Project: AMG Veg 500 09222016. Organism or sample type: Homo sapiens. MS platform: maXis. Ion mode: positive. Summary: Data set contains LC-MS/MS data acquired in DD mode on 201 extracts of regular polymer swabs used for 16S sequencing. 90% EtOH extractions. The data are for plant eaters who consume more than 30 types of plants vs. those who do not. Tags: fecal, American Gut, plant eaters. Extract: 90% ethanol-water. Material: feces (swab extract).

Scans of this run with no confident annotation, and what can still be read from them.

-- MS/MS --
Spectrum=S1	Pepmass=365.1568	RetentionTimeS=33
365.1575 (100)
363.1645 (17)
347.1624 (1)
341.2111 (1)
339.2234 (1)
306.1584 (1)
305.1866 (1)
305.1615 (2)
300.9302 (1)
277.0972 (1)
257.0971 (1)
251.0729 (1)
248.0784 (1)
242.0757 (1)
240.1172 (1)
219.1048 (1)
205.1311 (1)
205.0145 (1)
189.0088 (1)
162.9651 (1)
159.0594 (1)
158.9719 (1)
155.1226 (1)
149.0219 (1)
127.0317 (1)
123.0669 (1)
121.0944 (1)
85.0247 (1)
Tentative composition C14H30KO8+. Another ion of the same compound would help confirm this.

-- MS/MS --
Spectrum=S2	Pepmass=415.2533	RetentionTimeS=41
415.2549 (18) <C18H39O10+ (precursor)>
413.2607 (4)
371.2379 (5)
327.2045 (4)
284.1110 (4)
283.1728 (6) <C12H27O7+>
239.1490 (3)
221.1369 (7) <C10H21O5+>
179.1202 (4)
178.1151 (3)
177.1122 (47) <C8H17O4+>
134.0875 (11)
133.0859 (100) <C6H13O3+>
107.0648 (3)
89.0590 (78) <C4H9O2+>
87.0437 (4) <C4H7O2+>
[M+H]+ of C18H38O10, probably Nonaethylene glycol, OCCOCCOCCOCCOCCOCCOCCOCCOCCO. Class: Organooxygen compounds. This scan alone may not settle the call.
Chance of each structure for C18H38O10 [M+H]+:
- Nonaethylene glycol, OCCOCCOCCOCCOCCOCCOCCOCCOCCO, p=0.90
- not listed, p=0.10

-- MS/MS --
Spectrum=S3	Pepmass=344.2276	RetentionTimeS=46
342.0940 (7)
329.2085 (8)
328.2062 (28)
327.2010 (100) <C14H31O8+ (loss of NH3)>
303.1108 (6)
299.0402 (5)
283.1752 (18)
282.1027 (6)
274.0154 (6)
255.1064 (6)
239.1438 (8)
234.1515 (6)
225.0787 (5)
221.1395 (7)
213.1656 (6)
213.0837 (6)
183.0034 (5)
182.0478 (5)
178.1113 (7)
177.1138 (55) <C11H15NO+•>
175.0952 (7) <C8H15O4+>
161.1172 (5) <C8H17O3+>
161.0482 (10)
138.0961 (5)
133.0854 (84) <C6H13O3+>
125.0680 (7)
89.0574 (64)
87.0414 (5)
The ion is C14H34NO8+. This scan alone may not settle the call.

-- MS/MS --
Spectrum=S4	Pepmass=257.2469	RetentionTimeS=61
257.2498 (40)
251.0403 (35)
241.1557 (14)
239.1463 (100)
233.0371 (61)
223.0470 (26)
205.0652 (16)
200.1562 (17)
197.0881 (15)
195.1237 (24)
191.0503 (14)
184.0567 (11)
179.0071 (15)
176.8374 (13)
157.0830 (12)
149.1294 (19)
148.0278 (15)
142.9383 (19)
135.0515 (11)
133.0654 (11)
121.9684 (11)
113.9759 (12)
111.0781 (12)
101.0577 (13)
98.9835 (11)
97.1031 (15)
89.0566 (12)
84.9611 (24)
Formula: undetermined. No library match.

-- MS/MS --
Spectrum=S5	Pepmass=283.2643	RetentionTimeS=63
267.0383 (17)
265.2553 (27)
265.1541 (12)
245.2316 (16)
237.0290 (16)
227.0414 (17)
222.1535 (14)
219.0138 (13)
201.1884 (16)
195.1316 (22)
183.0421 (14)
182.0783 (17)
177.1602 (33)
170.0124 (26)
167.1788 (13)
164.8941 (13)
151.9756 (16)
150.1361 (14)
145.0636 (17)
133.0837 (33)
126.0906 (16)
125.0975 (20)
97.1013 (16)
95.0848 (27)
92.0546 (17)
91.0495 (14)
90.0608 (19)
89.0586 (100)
Low-mass fragments fit 167.1788 C12H23+, 97.1013 C7H13+, 95.0848 C7H11+. Formula: undetermined. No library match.

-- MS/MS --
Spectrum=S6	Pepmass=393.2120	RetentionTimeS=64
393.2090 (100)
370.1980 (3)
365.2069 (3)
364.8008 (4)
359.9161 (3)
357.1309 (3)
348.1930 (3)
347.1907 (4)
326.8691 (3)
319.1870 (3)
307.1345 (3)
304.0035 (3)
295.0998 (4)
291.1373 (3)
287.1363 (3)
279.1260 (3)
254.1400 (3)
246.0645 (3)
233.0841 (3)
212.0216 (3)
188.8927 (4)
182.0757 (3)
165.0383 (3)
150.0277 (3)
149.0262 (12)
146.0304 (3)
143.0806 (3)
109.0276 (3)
Low-mass fragments fit 143.0806 C6H11N2O2+, 109.0276 C6H5O2+. Formula: undetermined. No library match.

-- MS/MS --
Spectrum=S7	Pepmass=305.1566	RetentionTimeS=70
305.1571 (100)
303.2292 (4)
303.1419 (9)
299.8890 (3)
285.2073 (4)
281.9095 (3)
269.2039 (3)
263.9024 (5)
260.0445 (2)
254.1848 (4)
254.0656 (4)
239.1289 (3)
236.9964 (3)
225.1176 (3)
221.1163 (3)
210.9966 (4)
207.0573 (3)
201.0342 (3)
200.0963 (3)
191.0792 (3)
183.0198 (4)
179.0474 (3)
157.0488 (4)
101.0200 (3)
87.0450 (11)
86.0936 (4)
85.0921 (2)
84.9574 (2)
Tentative composition C12H26NaO7+. Another ion of the same compound would help confirm this.

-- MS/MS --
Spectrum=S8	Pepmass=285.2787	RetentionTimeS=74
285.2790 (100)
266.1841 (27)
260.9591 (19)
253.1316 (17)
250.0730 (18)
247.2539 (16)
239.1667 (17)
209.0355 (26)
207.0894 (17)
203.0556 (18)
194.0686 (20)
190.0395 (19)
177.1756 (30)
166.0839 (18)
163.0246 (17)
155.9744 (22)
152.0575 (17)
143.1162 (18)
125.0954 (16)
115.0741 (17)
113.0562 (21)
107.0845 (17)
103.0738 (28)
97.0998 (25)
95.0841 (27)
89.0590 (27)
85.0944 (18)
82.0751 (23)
Tentative composition C18H37O2+. Much of the strong signal is not assigned to this ion.

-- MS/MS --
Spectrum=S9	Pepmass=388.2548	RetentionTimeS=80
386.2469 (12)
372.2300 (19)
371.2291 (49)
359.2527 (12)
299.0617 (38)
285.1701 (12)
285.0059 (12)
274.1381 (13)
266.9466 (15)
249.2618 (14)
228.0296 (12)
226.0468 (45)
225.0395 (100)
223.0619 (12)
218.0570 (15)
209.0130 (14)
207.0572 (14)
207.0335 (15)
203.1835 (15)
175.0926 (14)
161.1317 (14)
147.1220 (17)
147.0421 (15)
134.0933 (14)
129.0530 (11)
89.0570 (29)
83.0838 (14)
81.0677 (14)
Tentative composition C16H38NO9+. This scan alone may not settle the call. Much of the strong signal is not assigned to this ion.

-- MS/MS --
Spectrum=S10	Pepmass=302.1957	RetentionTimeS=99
302.1950 (100) <C15H28NO5+ (precursor)>
283.1713 (13)
270.9734 (12)
237.1046 (19)
233.0342 (13)
177.1136 (15)
176.0762 (19)
163.0276 (9)
152.0332 (5) <C7H6NO3+>
141.0220 (15)
134.0907 (11)
133.0853 (41) <C6H13O3+>
118.0858 (15) <C5H12NO2+>
102.0904 (84) <C5H12NO+>
95.0853 (16) <C7H11+>
93.0669 (16)
89.0603 (15)
85.0269 (7)
83.0478 (14) <C5H7O+>
Tentative composition C15H28NO5+.

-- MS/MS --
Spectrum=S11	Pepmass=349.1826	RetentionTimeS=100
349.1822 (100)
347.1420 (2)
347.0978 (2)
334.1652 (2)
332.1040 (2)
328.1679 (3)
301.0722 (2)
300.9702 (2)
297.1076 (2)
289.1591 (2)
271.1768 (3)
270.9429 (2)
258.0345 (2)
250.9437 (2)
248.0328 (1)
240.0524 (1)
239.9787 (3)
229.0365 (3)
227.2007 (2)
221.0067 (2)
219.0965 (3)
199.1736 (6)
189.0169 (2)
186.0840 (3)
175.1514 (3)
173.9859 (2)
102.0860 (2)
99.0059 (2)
Tentative composition C14H30NaO8+. Another ion of the same compound would help confirm this.

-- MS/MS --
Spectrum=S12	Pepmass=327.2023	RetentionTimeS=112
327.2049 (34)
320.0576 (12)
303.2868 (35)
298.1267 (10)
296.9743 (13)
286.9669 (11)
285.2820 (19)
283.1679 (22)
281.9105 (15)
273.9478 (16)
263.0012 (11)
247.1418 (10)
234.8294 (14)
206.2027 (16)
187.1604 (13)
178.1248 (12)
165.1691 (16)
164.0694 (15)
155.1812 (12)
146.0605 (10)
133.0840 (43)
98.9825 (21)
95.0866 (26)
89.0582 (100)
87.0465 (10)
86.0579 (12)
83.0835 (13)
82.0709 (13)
The ion is C14H31O8+. This scan alone may not settle the call. Much of the strong signal is not assigned to this ion.

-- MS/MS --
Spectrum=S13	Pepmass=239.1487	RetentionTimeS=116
239.1459 (39) <C10H23O6+ (precursor)>
225.0663 (4)
221.1274 (7)
220.9894 (11)
209.9520 (7)
203.9961 (10)
202.0957 (6)
195.1212 (5) <C8H19O5+ (loss of C2H4O)>
192.0229 (9)
181.0307 (5)
177.1113 (17) <C8H17O4+ (loss of C2H6O2)>
169.9248 (6)
162.9242 (8)
153.9925 (8)
151.0956 (11) <C6H15O4+ (loss of C4H8O2)>
140.1568 (5)
133.0847 (100) <C6H13O3+>
126.0527 (11)
112.0845 (6)
110.1022 (7)
109.1021 (6)
107.0682 (17)
99.1168 (11) <C7H15+>
90.0553 (11)
89.0592 (99) <C4H9O2+>
85.1031 (21)
83.0846 (7) <C6H11+>
81.0707 (5)
Tentatively pentaethylene glycol, OCCOCCOCCOCCOCCO or a related isomer (C10H22O6, [M+H]+).
Chance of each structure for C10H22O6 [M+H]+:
- pentaethylene glycol, OCCOCCOCCOCCOCCO, p=0.43
- not listed, p=0.57

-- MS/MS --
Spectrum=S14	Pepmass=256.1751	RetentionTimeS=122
245.0237 (4)
240.1520 (8)
239.1497 (100)
232.9291 (5)
223.0670 (5)
205.9491 (5)
189.0072 (3)
178.1209 (5)
177.1108 (11) <C8H17O4+ (loss of C2H9NO2)>
167.1425 (4)
151.0958 (17) <C6H15O4+>
135.1149 (3)
134.0884 (4)
133.0853 (65) <C6H13O3+>
121.0848 (3)
101.0569 (4)
90.0575 (4)
89.0597 (41) <C4H9O2+>
87.9212 (4)
The ion is C10H26NO6+. Another ion of the same compound would help confirm this.

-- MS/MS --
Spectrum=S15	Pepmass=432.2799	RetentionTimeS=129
432.2760 (6) <C18H42NO10+ (precursor)>
430.1782 (11)
416.2628 (23)
415.2521 (100) <C18H39O10+ (loss of NH3)>
414.2741 (6)
396.0936 (6)
368.2372 (6)
341.0941 (6)
334.1872 (7)
327.1131 (6)
317.1592 (6)
316.1688 (6)
313.2798 (9)
283.2571 (8)
283.1753 (12) <C15H25NO4+•>
283.1500 (6)
265.1626 (9)
221.1322 (28) <C17H17+>
217.1004 (7)
204.9727 (6)
204.9138 (6)
179.1283 (6)
177.1120 (86) <C8H17O4+>
155.0712 (8)
133.0854 (97) <C6H13O3+>
132.9229 (6)
89.0586 (87) <C4H9O2+>
84.0758 (7)
[M+NH4]+ of C18H38O10, probably Nonaethylene glycol, OCCOCCOCCOCCOCCOCCOCCOCCOCCO. Class: Organooxygen compounds.
Chance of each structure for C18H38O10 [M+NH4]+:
- Nonaethylene glycol, OCCOCCOCCOCCOCCOCCOCCOCCOCCO, p=0.82
- not listed, p=0.18

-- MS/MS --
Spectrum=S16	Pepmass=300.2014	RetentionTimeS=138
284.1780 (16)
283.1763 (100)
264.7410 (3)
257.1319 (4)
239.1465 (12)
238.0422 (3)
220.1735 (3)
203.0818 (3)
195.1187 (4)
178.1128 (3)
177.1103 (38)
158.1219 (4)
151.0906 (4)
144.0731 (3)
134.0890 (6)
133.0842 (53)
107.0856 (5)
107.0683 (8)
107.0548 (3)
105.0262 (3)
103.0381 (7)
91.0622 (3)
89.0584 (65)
The ion is C12H30NO7+. Another ion of the same compound would help confirm this.

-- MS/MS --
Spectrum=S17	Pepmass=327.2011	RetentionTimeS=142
327.1990 (25) <C14H31O8+ (precursor)>
325.1762 (13)
311.1336 (5)
285.2768 (4)
283.1768 (4)
265.1270 (9) <C11H21O7+ (loss of C3H10O)>
239.1526 (4)
177.1134 (33)
134.0880 (4)
133.0854 (99) <C6H13O3+>
117.0743 (4)
107.0693 (7) <C4H11O3+>
103.0784 (3)
103.0371 (8)
90.0614 (4)
89.0590 (100) <C4H9O2+>
Best structure, with high confidence: heptaethylene glycol, OCCOCCOCCOCCOCCOCCOCCO (C14H30O8, [M+H]+). This scan alone may not settle the call.
Chance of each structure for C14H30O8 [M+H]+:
- heptaethylene glycol, OCCOCCOCCOCCOCCOCCOCCO, p=0.93
- not listed, p=0.07

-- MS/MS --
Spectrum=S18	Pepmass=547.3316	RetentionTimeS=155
547.3318 (10) <C24H51O13+ (precursor)>
315.1567 (6)
283.1762 (4)
221.1375 (11) <C10H21O5+>
178.1138 (3)
177.1113 (50) <C8H17O4+>
175.0950 (4) <C8H15O4+>
134.0895 (6)
133.0851 (100) <C6H13O3+>
131.0692 (5) <C6H11O3+>
107.0687 (4)
89.0588 (87) <C4H9O2+>
87.0425 (8)
[M+H]+ of C24H50O13, probably dodecaethylene glycol, OCCOCCOCCOCCOCCOCCOCCOCCOCCOCCOCCOCCO.
Chance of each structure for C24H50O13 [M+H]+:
- dodecaethylene glycol, OCCOCCOCCOCCOCCOCCOCCOCCOCCOCCOCCOCCO, p=0.70
- not listed, p=0.30

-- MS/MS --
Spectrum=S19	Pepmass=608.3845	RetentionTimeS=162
608.3850 (69) <C26H58NO14+ (precursor)>
593.3622 (5)
592.3596 (20)
591.3571 (100) <C26H55O14+ (loss of NH3)>
547.3345 (5)
503.3082 (4)
397.2457 (4)
353.2187 (4)
327.2032 (4)
309.1915 (6)
265.1666 (8)
221.1378 (20) <C10H21O5+>
178.1154 (5)
177.1117 (62) <C8H17O4+>
175.0967 (9)
147.0648 (4) <C6H11O4+>
134.0891 (6)
133.0852 (97) <C6H13O3+>
131.0696 (8) <C6H11O3+>
107.0701 (4) <C4H11O3+>
103.0387 (19) <C4H7O3+>
89.0587 (87) <C4H9O2+>
87.0430 (13) <C4H7O2+>
[M+NH4]+ of C26H54O14, probably HO-PEG13-OH, OCCOCCOCCOCCOCCOCCOCCOCCOCCOCCOCCOCCOCCO.
Chance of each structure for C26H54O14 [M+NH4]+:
- HO-PEG13-OH, OCCOCCOCCOCCOCCOCCOCCOCCOCCOCCOCCOCCOCCO, p=0.86
- not listed, p=0.14
